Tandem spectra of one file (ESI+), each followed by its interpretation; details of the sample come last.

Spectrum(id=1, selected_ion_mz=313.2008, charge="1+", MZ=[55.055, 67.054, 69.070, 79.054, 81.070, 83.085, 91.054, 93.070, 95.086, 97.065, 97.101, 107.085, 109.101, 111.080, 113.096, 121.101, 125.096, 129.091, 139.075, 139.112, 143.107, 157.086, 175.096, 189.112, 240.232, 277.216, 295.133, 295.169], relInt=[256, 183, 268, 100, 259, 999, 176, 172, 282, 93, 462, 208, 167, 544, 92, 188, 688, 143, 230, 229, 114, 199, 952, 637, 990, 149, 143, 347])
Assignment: Ion formula probably C17H29O5+. A better scan would help confirm this. tR 315 s.
Peak formulas, by exact mass: 55.055 = C4H7+ | 67.054 = C5H7+ | 69.070 = C5H9+ | 79.054 = C6H7+ | 81.070 = C6H9+ | 83.085 = C6H11+ | 91.054 = C7H7+ | 93.070 = C7H9+ | 95.086 = C7H11+ | 97.065 = C6H9O+ | 97.101 = C7H13+ | 107.085 = C8H11+ | 109.101 = C8H13+ | 111.080 = C7H11O+ | 113.096 = C7H13O+ | 121.101 = C9H13+ | 125.096 = C8H13O+ | 129.091 = C7H13O2+ | 139.075 = C8H11O2+ | 139.112 = C9H15O+ | 143.107 = C8H15O2+ | 157.086 = C8H13O3+ | 175.096 = C8H15O4+ | 189.112 = C9H17O4+

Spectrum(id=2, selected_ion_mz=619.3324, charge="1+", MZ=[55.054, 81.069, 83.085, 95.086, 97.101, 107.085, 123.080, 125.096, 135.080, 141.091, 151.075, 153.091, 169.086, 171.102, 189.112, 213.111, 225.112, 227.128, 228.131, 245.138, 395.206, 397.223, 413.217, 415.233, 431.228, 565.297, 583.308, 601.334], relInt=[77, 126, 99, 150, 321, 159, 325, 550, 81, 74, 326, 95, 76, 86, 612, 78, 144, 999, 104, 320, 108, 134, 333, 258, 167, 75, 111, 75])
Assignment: Ion formula probably C30H51O13+. tR 315 s.
Peak formulas, by exact mass: 55.054 = C4H7+ | 81.069 = C6H9+ | 83.085 = C6H11+ | 95.086 = C7H11+ | 97.101 = C7H13+ | 107.085 = C8H11+ | 123.080 = C8H11O+ | 125.096 = C8H13O+ | 135.080 = C9H11O+ | 141.091 = C8H13O2+ | 151.075 = C9H11O2+ | 153.091 = C9H13O2+ | 169.086 = C9H13O3+ | 171.102 = C9H15O3+ | 189.112 = C9H17O4+ | 213.111 = C11H17O4+ | 225.112 = C12H17O4+ | 227.128 = C12H19O4+ | 245.138 = C12H21O5+ | 395.206 = C21H31O7+ | 397.223 = C21H33O7+ | 413.217 = C21H33O8+ | 415.233 = C21H35O8+ | 431.228 = C21H35O9+

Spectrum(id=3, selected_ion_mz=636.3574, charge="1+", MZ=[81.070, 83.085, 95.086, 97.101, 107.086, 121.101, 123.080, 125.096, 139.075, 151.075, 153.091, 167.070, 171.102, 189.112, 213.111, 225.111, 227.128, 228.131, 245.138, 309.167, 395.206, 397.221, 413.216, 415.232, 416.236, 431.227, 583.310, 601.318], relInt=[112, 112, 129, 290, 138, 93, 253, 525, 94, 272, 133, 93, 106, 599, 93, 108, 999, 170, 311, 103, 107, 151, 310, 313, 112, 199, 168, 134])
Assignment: Ion formula probably C30H54NO13+. tR 316 s.
Peak formulas, by exact mass: 81.070 = C6H9+ | 83.085 = C6H11+ | 95.086 = C7H11+ | 97.101 = C7H13+ | 107.086 = C8H11+ | 121.101 = C9H13+ | 123.080 = C8H11O+ | 125.096 = C8H13O+ | 139.075 = C8H11O2+ | 151.075 = C9H11O2+ | 153.091 = C9H13O2+ | 167.070 = C9H11O3+ | 171.102 = C9H15O3+ | 189.112 = C9H17O4+ | 213.111 = C11H17O4+ | 225.111 = C12H17O4+ | 227.128 = C12H19O4+ | 245.138 = C12H21O5+ | 397.221 = C21H33O7+ | 413.216 = C21H33O8+ | 415.232 = C21H35O8+ | 431.227 = C21H35O9+ | 583.310 = C30H47O11+ (2 H2O + NH3 lost)

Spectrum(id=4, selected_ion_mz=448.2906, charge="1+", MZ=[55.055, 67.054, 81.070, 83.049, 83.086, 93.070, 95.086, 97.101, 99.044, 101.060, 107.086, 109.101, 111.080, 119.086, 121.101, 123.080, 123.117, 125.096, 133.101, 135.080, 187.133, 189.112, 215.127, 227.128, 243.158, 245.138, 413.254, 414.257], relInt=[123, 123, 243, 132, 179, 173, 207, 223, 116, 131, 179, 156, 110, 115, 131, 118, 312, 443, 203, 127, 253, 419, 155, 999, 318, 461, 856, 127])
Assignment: Ion formula probably C22H42NO8+. tR 317 s.
Peak formulas, by exact mass: 55.055 = C4H7+ | 67.054 = C5H7+ | 81.070 = C6H9+ | 83.049 = C5H7O+ | 83.086 = C6H11+ | 93.070 = C7H9+ | 95.086 = C7H11+ | 97.101 = C7H13+ | 99.044 = C5H7O2+ | 101.060 = C5H9O2+ | 107.086 = C8H11+ | 109.101 = C8H13+ | 111.080 = C7H11O+ | 119.086 = C9H11+ | 121.101 = C9H13+ | 123.080 = C8H11O+ | 123.117 = C9H15+ | 125.096 = C8H13O+ | 133.101 = C10H13+ | 135.080 = C9H11O+ | 187.133 = C10H19O3+ | 189.112 = C9H17O4+ | 215.127 = C11H19O4+ | 227.128 = C12H19O4+ | 243.158 = C13H23O4+ | 245.138 = C12H21O5+ | 413.254 = C22H37O7+ (H2O + NH3 lost)

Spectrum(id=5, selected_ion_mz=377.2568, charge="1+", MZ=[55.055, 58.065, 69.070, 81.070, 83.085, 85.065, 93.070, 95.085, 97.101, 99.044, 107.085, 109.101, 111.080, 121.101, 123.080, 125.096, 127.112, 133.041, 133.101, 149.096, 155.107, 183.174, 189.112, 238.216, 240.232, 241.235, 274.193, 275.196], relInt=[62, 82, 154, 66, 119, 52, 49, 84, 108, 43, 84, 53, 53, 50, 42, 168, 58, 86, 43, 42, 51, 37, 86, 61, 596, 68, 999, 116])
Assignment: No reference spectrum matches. No formula scored well. Small ions: 155.107 C9H15O2+, 127.112 C8H15O+, 125.096 C8H13O+, 111.080 C7H11O+, 109.101 C8H13+, 107.085 C8H11+, 97.101 C7H13+, 95.085 C7H11+, 85.065 C5H9O+, 83.085 C6H11+, 81.070 C6H9+, 69.070 C5H9+, 58.065 C3H8N+, 55.055 C4H7+. tR 317 s.

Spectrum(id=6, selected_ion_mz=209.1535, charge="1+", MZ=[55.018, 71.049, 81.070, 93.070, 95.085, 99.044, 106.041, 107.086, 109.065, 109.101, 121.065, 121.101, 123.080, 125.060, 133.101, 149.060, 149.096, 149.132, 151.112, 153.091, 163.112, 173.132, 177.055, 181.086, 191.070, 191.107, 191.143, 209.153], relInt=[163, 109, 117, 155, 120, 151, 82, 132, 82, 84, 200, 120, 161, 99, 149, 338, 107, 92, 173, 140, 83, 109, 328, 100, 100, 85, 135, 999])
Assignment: C13H21O2+; most likely C13H20O2 as [M+H]+. No structure assigned. tR 317 s.
Peak formulas, by exact mass: 55.018 = C3H3O+ | 71.049 = C4H7O+ | 81.070 = C6H9+ | 93.070 = C7H9+ | 95.085 = C7H11+ | 99.044 = C5H7O2+ | 106.041 = C7H6O+• | 107.086 = C8H11+ | 109.065 = C7H9O+ | 109.101 = C8H13+ | 121.065 = C8H9O+ (C5H12O lost) | 121.101 = C9H13+ (C4H8O2 lost) | 123.080 = C8H11O+ (C5H10O lost) | 125.060 = C7H9O2+ (C6H12 lost) | 133.101 = C10H13+ (C3H8O2 lost) | 149.096 = C10H13O+ (C3H8O lost) | 149.132 = C11H17+ (C2H4O2 lost) | 151.112 = C10H15O+ (C3H6O lost) | 153.091 = C9H13O2+ (C4H8 lost) | 163.112 = C11H15O+ (C2H6O lost) | 173.132 = C13H17+ (2 H2O lost) | 191.143 = C13H19O+ (H2O lost) | 209.153 = C13H21O2+ precursor

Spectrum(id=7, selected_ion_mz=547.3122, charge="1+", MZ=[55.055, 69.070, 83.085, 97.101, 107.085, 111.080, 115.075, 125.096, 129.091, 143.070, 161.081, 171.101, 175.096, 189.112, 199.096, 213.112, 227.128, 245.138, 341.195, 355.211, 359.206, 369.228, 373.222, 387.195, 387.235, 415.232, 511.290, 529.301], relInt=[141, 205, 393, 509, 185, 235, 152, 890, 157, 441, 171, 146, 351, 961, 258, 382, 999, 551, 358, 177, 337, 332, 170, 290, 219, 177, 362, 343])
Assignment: Ion formula probably C27H47O11+. tR 318 s.
Peak formulas, by exact mass: 55.055 = C4H7+ | 69.070 = C5H9+ | 83.085 = C6H11+ | 97.101 = C7H13+ | 107.085 = C8H11+ | 111.080 = C7H11O+ | 115.075 = C6H11O2+ | 125.096 = C8H13O+ | 129.091 = C7H13O2+ | 143.070 = C7H11O3+ | 161.081 = C7H13O4+ | 171.101 = C9H15O3+ | 175.096 = C8H15O4+ | 189.112 = C9H17O4+ | 199.096 = C10H15O4+ | 213.112 = C11H17O4+ | 227.128 = C12H19O4+ | 245.138 = C12H21O5+ | 341.195 = C18H29O6+ | 355.211 = C19H31O6+ | 359.206 = C18H31O7+ | 369.228 = C20H33O6+ | 373.222 = C19H33O7+ | 415.232 = C21H35O8+ | 511.290 = C27H43O9+ (2 H2O lost) | 529.301 = C27H45O10+ (H2O lost)

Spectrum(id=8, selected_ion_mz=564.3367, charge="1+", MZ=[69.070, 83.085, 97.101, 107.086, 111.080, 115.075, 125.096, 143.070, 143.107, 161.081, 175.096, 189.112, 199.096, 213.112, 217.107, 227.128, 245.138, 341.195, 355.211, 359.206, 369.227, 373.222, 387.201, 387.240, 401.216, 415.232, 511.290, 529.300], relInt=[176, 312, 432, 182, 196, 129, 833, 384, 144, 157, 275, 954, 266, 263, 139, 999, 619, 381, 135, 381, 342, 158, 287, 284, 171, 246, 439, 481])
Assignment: Ion formula probably C27H50NO11+. tR 318 s.
Peak formulas, by exact mass: 69.070 = C5H9+ | 83.085 = C6H11+ | 97.101 = C7H13+ | 107.086 = C8H11+ | 111.080 = C7H11O+ | 115.075 = C6H11O2+ | 125.096 = C8H13O+ | 143.070 = C7H11O3+ | 143.107 = C8H15O2+ | 161.081 = C7H13O4+ | 175.096 = C8H15O4+ | 189.112 = C9H17O4+ | 199.096 = C10H15O4+ | 213.112 = C11H17O4+ | 217.107 = C10H17O5+ | 227.128 = C12H19O4+ | 245.138 = C12H21O5+ | 341.195 = C18H29O6+ | 355.211 = C19H31O6+ | 359.206 = C18H31O7+ | 369.227 = C20H33O6+ | 373.222 = C19H33O7+ | 387.201 = C19H31O8+ | 401.216 = C20H33O8+ | 415.232 = C21H35O8+ | 511.290 = C27H43O9+ (2 H2O + NH3 lost) | 529.300 = C27H45O10+ (H2O + NH3 lost)

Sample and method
Source given for the study: built environment
Instrument: Q Exactive
Extract: 50% ethanol
Setting: teaching building
Surface location: building_door_handle
Material: metal surface swab
Method: C18 positive ESI Q Exactive Plus
Title: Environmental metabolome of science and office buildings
Tags: built environment
Accession: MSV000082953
